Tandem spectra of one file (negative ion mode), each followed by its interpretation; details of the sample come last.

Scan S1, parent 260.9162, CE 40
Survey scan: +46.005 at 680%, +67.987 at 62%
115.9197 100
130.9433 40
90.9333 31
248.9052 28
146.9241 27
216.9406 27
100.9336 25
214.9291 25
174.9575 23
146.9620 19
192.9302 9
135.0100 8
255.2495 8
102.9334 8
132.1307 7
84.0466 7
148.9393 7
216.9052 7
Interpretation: Reads as inorganic or metal-containing ion. Retention time: 719 s.

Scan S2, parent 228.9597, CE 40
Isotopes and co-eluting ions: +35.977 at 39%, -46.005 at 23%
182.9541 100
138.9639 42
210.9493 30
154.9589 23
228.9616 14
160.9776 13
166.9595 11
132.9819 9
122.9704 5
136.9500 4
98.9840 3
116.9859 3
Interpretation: Reads as inorganic or metal-containing ion. Retention time: 720 s.

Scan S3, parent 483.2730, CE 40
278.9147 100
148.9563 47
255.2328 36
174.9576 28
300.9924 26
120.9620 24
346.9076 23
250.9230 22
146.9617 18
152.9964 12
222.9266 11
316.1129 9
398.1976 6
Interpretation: Ion formula C22H44O9P-; adduct and structure open. Some main peaks are unassigned, so the spectrum may be mixed. The spectrum may be mixed. Retention time: 720 s.

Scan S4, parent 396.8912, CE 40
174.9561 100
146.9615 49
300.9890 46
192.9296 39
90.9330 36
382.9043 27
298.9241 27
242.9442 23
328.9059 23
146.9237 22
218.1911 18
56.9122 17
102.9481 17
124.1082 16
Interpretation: Reads as inorganic or metal-containing ion. The spectrum may be mixed. Retention time: 720 s.

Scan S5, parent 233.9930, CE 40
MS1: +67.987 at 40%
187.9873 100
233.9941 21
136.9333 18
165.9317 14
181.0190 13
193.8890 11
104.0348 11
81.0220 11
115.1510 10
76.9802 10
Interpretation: Ranked ion formulas (unconfirmed): C3H10NO7P2- (score 0.11, explains 35%). Retention time: 720 s.

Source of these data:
Species: Triticum aestivum
Mass spectrometer: Thermo Q Exactive HF-X Orbitrap
Preparation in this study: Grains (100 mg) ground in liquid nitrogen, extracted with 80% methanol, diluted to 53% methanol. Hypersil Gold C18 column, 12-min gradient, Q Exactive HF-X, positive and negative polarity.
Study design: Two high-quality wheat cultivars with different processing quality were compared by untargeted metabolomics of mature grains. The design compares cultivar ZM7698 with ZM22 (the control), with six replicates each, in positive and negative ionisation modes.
Method: negative polarity, C18
Extract: 80% methanol
Strain: Zhengmai 7698
Material: grain
Study: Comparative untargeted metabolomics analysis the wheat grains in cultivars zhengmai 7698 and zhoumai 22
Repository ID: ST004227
